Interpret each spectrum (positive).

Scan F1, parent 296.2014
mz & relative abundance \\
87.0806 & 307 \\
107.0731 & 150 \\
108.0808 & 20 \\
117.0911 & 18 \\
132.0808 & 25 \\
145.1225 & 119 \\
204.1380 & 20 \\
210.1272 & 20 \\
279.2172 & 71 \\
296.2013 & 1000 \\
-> Small ions: 145.1225 C8H17O2+, 132.0808 C9H10N+, 117.0911 C6H13O2+, 108.0808 C7H10N+, 87.0806 C5H11O+. Formula: undetermined. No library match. tR 6.7 min.

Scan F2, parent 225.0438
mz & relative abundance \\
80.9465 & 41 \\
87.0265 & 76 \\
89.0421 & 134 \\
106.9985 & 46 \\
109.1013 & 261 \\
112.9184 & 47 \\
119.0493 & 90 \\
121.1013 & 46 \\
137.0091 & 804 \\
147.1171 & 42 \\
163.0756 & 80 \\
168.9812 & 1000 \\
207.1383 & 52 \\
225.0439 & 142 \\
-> Losses from the precursor: C4H8 to 168.9812. Tentative formulas, best first: C8H9N4O2S+ (49% of fragment height). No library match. tR 6.9 min.

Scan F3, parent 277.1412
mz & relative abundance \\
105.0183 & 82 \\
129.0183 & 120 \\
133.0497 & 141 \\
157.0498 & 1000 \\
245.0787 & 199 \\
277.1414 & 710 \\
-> Ion formula probably C14H22NaO4+. Another ion of the same compound would help confirm this. tR 7.1 min.
Peak assignments: 277.1414: C14H22NaO4+ (precursor); 157.0498: C7H9O4+; 133.0497: C5H9O4+; 129.0183: C5H5O4+; 105.0183: C3H5O4+

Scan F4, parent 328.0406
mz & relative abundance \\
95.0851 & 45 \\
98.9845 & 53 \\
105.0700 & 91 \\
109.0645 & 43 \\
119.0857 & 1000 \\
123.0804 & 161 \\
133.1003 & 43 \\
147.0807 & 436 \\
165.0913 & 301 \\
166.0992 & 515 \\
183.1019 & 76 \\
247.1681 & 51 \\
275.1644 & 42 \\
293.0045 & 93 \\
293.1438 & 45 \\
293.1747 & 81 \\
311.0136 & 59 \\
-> Small ions: 123.0804 C8H11O+, 119.0857 C9H11+, 105.0700 C8H9+. Tentative formulas, best first: C14H15ClNO4S+ (83% of fragment height). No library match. tR 7.1 min.

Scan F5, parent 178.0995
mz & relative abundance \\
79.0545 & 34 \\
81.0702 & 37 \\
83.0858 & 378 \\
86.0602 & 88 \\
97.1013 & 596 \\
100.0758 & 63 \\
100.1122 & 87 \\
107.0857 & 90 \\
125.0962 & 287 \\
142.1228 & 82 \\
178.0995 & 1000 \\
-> [M+H]+ of C8H16ClNO; best candidate, uncertain: 8-chlorooctanamide, NC(=O)CCCCCCCCl. tR 6.7 min.
Peak assignments: 178.0995: C8H17ClNO+ (precursor); 142.1228: C8H16NO+ (HCl lost); 100.1122: C6H14N+ (C2H3ClO lost); 100.0758: C5H10NO+ (C3H7Cl lost); 97.1013: C7H13+ (CH4ClNO lost); 86.0602: C4H8NO+ (C4H9Cl lost); 83.0858: C6H11+ (C2H6ClNO lost); 81.0702: C6H9+ (C2H8ClNO lost); 79.0545: C6H7+ (C2H10ClNO lost)
Candidates for C8H16ClNO [M+H]+, with the chance of each: 8-chlorooctanamide, NC(=O)CCCCCCCCl (64%); not listed (36%)

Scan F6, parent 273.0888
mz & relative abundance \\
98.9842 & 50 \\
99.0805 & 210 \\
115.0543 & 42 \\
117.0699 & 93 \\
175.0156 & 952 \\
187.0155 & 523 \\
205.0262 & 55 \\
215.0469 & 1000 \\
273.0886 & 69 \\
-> Ion formula probably C12H18O5P+. tR 7.2 min.
Peak assignments: 273.0886: C12H18O5P+ (precursor); 215.0469: C9H12O4P+ (C3H6O lost); 205.0262: C7H10O5P+ (C5H8 lost); 187.0155: C7H8O4P+ (C5H10O lost); 175.0156: C6H8O4P+ (C6H10O lost); 117.0699: C9H9+; 115.0543: C9H7+; 99.0805: C6H11O+; 98.9842: H4O4P+

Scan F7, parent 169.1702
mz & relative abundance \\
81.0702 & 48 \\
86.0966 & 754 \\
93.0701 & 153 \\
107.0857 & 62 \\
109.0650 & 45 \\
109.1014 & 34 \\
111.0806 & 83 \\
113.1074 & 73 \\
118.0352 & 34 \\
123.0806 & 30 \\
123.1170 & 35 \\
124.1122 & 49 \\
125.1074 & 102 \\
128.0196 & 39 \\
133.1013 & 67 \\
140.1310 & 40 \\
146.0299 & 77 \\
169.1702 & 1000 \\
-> Likely formula C10H20N2 ([M+H]+, ion C10H21N2+). tR 6.5 min.
Peak assignments: 169.1702: C10H21N2+ (precursor); 125.1074: C7H13N2+ (C3H8 lost); 124.1122: C8H14N+ (C2H7N lost); 123.1170: C9H15+ (CH6N2 lost); 113.1074: C6H13N2+ (C4H8 lost); 109.1014: C8H13+ (C2H8N2 lost); 86.0966: C5H12N+ (C5H9N lost); 81.0702: C6H9+ (C4H12N2 lost)

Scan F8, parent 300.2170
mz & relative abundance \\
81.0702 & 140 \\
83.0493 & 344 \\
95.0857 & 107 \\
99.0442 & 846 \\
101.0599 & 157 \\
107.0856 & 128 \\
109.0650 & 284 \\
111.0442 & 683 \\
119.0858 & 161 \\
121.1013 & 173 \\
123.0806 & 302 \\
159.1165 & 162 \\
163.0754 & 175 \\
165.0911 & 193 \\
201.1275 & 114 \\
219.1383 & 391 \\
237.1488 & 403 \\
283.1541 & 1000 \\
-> Likely formula C16H26O4 ([M+NH4]+, ion C16H30NO4+). tR 7.1 min.
Peak assignments: 237.1488: C14H21O3+ (C2H9NO lost); 219.1383: C14H19O2+ (C2H11NO2 lost); 201.1275: C14H17O+ (C2H13NO3 lost); 165.0911: C10H13O2+; 163.0754: C10H11O2+; 159.1165: C12H15+; 123.0806: C8H11O+; 121.1013: C9H13+; 119.0858: C9H11+; 111.0442: C6H7O2+; 109.0650: C7H9O+; 107.0856: C8H11+; 101.0599: C5H9O2+; 99.0442: C5H7O2+; 95.0857: C7H11+; 83.0493: C5H7O+; 81.0702: C6H9+

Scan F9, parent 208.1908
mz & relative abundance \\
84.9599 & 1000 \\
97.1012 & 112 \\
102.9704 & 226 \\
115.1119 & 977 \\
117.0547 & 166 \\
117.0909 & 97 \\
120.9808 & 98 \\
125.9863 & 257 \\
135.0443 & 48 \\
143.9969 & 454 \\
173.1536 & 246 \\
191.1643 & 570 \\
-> Likely formula C10H22O3 ([M+NH4]+, ion C10H26NO3+). Some main peaks are unassigned, so the spectrum may be mixed. tR 7.0 min.

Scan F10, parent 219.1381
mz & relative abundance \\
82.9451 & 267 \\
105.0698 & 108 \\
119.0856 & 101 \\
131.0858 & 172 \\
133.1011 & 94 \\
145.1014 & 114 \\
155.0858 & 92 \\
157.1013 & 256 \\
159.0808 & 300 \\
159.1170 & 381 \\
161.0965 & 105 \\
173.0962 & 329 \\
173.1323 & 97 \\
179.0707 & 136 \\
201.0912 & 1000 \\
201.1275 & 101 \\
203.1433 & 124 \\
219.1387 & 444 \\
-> Ion formula C14H19O2+; adduct and structure open. tR 7.2 min.
Peak assignments: 219.1387: C14H19O2+ (precursor); 201.1275: C14H17O+ (H2O lost); 173.1323: C13H17+ (CH2O2 lost); 173.0962: C12H13O+ (C2H6O lost); 161.0965: C11H13O+ (C3H6O lost); 159.1170: C12H15+ (C2H4O2 lost); 159.0808: C11H11O+ (C3H8O lost); 157.1013: C12H13+ (C2H6O2 lost); 155.0858: C12H11+ (C2H8O2 lost); 145.1014: C11H13+ (C3H6O2 lost); 133.1011: C10H13+ (C4H6O2 lost); 131.0858: C10H11+ (C4H8O2 lost); 119.0856: C9H11+; 105.0698: C8H9+

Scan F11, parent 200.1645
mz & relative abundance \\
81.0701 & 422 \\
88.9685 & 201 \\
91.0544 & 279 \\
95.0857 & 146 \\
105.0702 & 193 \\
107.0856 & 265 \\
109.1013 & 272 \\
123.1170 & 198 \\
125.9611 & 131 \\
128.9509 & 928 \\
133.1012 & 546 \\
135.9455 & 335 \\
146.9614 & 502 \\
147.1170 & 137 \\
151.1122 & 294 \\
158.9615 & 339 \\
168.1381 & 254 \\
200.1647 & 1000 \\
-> Likely formula C11H21NO2 ([M+H]+, ion C11H22NO2+). tR 6.9 min.
Peak assignments: 200.1647: C11H22NO2+ (precursor); 168.1381: C10H18NO+ (CH4O lost); 151.1122: C10H15O+ (CH7NO lost); 147.1170: C11H15+ (2 H2O + NH3 lost); 133.1012: C10H13+ (CH9NO2 lost); 123.1170: C9H15+ (C2H7NO2 lost); 109.1013: C8H13+ (C3H9NO2 lost); 107.0856: C8H11+ (C3H11NO2 lost); 105.0702: C8H9+ (C3H13NO2 lost); 95.0857: C7H11+; 91.0544: C7H7+; 81.0701: C6H9+

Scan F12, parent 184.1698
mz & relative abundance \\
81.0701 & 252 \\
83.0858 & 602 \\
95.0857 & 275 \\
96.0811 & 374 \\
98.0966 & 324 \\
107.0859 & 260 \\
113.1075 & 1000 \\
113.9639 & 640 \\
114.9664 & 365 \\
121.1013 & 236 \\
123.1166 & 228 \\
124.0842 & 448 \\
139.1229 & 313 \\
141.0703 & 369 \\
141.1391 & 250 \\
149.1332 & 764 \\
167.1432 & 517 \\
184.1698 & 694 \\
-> Ion formula C11H22NO+; adduct and structure open. tR 6.7 min.
Peak assignments: 184.1698: C11H22NO+ (precursor); 167.1432: C11H19O+ (NH3 lost); 149.1332: C11H17+ (H2O + NH3 lost); 123.1166: C9H15+ (C2H7NO lost); 121.1013: C9H13+ (C2H9NO lost); 107.0859: C8H11+ (C3H11NO lost); 98.0966: C6H12N+ (C5H10O lost); 96.0811: C6H10N+ (C5H12O lost); 95.0857: C7H11+ (C4H11NO lost); 83.0858: C6H11+; 81.0701: C6H9+

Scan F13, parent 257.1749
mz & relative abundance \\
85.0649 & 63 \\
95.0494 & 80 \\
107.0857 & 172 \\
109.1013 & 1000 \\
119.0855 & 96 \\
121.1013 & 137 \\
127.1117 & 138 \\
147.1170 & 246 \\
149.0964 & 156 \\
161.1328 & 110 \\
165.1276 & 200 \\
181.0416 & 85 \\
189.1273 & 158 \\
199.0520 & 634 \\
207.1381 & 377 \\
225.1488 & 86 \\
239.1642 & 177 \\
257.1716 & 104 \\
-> Likely formula C14H24O4 ([M+H]+, ion C14H25O4+). tR 6.9 min.
Peak assignments: 239.1642: C14H23O3+ (H2O lost); 225.1488: C13H21O3+ (CH4O lost); 207.1381: C13H19O2+ (CH6O2 lost); 189.1273: C13H17O+ (CH8O3 lost); 165.1276: C11H17O+ (C3H8O3 lost); 161.1328: C12H17+ (C2H8O4 lost); 147.1170: C11H15+; 127.1117: C8H15O+; 121.1013: C9H13+; 119.0855: C9H11+; 109.1013: C8H13+; 107.0857: C8H11+; 95.0494: C6H7O+; 85.0649: C5H9O+

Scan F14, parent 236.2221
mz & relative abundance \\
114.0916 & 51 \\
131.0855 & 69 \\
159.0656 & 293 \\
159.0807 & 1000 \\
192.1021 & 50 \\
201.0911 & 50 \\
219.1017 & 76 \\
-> Formula: undetermined. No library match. tR 7.1 min.

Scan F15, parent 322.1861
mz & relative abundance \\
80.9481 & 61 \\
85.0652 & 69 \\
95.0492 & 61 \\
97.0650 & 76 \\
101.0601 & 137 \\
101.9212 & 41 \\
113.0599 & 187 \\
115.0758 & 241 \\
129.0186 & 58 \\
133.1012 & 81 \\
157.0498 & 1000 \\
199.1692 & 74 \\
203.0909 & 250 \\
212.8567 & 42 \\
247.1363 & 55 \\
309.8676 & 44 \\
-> Ion formula probably C14H28NO7+. This scan alone may not settle the call. tR 7.1 min.
Peak assignments: 203.0909: C9H15O5+; 199.1692: C12H23O2+; 157.0498: C7H9O4+; 133.1012: C10H13+; 129.0186: C5H5O4+; 115.0758: C6H11O2+; 113.0599: C6H9O2+; 101.0601: C5H9O2+; 97.0650: C6H9O+; 95.0492: C6H7O+; 85.0652: C5H9O+

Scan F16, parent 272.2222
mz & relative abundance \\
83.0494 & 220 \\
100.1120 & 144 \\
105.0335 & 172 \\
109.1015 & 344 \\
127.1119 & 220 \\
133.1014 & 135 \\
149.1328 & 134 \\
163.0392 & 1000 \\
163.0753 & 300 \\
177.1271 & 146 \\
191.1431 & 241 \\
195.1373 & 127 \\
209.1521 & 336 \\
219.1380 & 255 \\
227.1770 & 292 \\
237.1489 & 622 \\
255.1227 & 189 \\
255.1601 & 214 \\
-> Ion formula probably C15H30NO3+. tR 6.8 min.

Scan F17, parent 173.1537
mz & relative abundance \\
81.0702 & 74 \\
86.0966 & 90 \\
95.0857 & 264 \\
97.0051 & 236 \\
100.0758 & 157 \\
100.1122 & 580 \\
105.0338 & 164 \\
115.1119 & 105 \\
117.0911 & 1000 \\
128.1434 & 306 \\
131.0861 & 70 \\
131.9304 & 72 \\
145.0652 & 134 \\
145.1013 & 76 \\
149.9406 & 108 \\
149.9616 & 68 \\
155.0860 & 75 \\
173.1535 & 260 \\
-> Likely formula C10H20O2 ([M+H]+, ion C10H21O2+). tR 7.0 min.

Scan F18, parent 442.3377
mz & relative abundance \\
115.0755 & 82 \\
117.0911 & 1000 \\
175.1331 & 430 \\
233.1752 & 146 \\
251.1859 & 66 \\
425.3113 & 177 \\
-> Likely PPG (7), CC(O)COC(C)COC(C)COC(C)COC(C)COC(C)COC(C)CO (C21H44O8, [M+NH4]+). tR 7.1 min.
Peak assignments: 425.3113: C21H45O8+ (NH3 lost); 251.1859: C12H27O5+; 233.1752: C12H25O4+; 175.1331: C9H19O3+; 117.0911: C6H13O2+; 115.0755: C6H11O2+
Candidates for C21H44O8 [M+NH4]+, with the chance of each: PPG (7), CC(O)COC(C)COC(C)COC(C)COC(C)COC(C)COC(C)CO (76%); CC(O)COCC(C)OCC(C)OCC(C)OCC(C)OCC(C)OCC(C)O (4%); not listed (20%)

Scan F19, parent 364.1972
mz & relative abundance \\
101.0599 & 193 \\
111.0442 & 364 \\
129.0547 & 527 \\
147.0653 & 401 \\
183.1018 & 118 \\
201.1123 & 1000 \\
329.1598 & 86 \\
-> [M+NH4]+ of C16H26O8; best candidate, uncertain: 6-[4-(5-carboxypentanoyloxy)butoxy]-6-oxohexanoic acid, O=C(O)CCCCC(=O)OCCCCOC(=O)CCCCC(=O)O. tR 6.7 min.
Peak assignments: 329.1598: C16H25O7+ (H2O + NH3 lost); 201.1123: C10H17O4+; 183.1018: C10H15O3+; 147.0653: C6H11O4+; 129.0547: C6H9O3+; 111.0442: C6H7O2+; 101.0599: C5H9O2+
Candidates for C16H26O8 [M+NH4]+, with the chance of each: 6-[4-(5-carboxypentanoyloxy)butoxy]-6-oxohexanoic acid, O=C(O)CCCCC(=O)OCCCCOC(=O)CCCCC(=O)O (63%); 6-[3-(5-carboxypentanoyloxy)butoxy]-6-oxohexanoic acid, CC(CCOC(=O)CCCCC(=O)O)OC(=O)CCCCC(=O)O (15%); not listed (22%)

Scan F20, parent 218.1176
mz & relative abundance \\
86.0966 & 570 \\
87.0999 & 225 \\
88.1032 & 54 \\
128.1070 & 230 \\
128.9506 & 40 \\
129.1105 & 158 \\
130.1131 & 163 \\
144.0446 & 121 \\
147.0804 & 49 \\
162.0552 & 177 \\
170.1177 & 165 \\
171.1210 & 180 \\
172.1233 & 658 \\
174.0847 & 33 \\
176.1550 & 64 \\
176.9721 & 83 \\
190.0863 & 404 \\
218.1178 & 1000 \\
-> Ion formula probably C13H16NO2+. tR 7.1 min.

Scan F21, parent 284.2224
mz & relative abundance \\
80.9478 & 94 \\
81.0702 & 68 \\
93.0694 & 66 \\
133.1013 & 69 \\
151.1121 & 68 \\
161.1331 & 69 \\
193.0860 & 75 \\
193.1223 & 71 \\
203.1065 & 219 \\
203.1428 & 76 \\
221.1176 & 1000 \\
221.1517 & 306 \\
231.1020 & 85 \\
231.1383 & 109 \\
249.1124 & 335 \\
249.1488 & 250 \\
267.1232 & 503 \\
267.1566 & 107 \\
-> Ion formula probably C16H30NO3+. This scan alone may not settle the call. Some main peaks are unassigned, so the spectrum may be mixed. tR 6.6 min.

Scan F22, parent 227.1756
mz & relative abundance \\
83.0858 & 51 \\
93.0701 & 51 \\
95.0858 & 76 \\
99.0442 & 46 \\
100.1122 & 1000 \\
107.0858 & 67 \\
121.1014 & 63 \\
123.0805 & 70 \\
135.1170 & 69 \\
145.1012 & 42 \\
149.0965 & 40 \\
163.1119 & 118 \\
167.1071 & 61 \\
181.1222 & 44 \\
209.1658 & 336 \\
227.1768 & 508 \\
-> Ion formula C12H23N2O2+; adduct and structure open. This scan alone may not settle the call. tR 6.8 min.
Peak assignments: 227.1768: C12H23N2O2+ (precursor); 209.1658: C12H21N2O+ (H2O lost); 181.1222: C11H17O2+ (CH6N2 lost); 167.1071: C10H15O2+ (C2H8N2 lost); 163.1119: C11H15O+ (CH8N2O lost); 149.0965: C10H13O+ (C2H10N2O lost); 145.1012: C11H13+ (CH10N2O2 lost); 135.1170: C10H15+ (C2H8N2O2 lost); 123.0805: C8H11O+; 121.1014: C9H13+; 107.0858: C8H11+; 100.1122: C6H14N+; 99.0442: C5H7O2+; 95.0858: C7H11+; 93.0701: C7H9+; 83.0858: C6H11+

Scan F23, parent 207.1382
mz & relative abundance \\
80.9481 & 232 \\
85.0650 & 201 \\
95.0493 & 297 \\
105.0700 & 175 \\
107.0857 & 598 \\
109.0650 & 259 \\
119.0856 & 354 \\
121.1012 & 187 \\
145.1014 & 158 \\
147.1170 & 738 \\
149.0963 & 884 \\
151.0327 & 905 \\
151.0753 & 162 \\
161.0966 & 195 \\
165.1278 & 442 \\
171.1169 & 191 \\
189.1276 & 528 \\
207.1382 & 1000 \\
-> Ion formula C13H19O2+; adduct and structure open. tR 6.9 min.
Peak assignments: 207.1382: C13H19O2+ (precursor); 189.1276: C13H17O+ (H2O lost); 171.1169: C13H15+ (2 H2O lost); 165.1278: C11H17O+ (C2H2O lost); 161.0966: C11H13O+ (C2H6O lost); 151.0753: C9H11O2+ (C4H8 lost); 149.0963: C10H13O+ (C3H6O lost); 147.1170: C11H15+ (C2H4O2 lost); 145.1014: C11H13+ (C2H6O2 lost); 121.1012: C9H13+ (C4H6O2 lost); 119.0856: C9H11+ (C4H8O2 lost); 109.0650: C7H9O+ (C6H10O lost); 107.0857: C8H11+; 105.0700: C8H9+; 95.0493: C6H7O+; 85.0650: C5H9O+

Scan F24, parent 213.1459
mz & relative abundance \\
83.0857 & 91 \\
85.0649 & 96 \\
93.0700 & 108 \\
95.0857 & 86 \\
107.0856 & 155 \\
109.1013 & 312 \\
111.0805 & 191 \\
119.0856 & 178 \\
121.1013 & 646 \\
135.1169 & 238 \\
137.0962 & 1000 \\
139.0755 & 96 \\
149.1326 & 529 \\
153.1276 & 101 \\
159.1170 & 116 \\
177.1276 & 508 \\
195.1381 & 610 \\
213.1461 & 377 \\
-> Ion formula probably C10H22NaO3+. Another ion of the same compound would help confirm this. tR 6.9 min.

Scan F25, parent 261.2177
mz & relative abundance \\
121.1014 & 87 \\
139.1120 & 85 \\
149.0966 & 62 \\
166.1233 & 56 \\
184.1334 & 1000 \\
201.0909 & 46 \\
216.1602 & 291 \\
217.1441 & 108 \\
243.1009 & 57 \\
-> Ion formula probably C13H29N2O3+. Another ion of the same compound would help confirm this. tR 6.6 min.
Peak assignments: 216.1602: C11H22NO3+ (C2H7N lost); 184.1334: C10H18NO2+ (C3H11NO lost); 166.1233: C10H16NO+ (C3H13NO2 lost); 139.1120: C9H15O+; 121.1014: C9H13+

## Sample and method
Source given for the study: environmental samples
Acquired on: Q Exactive
Material: reef water dissolved organic matter
Setting: coral reef
Title: Moorea2021 Diel PearlJam Recharge
Repository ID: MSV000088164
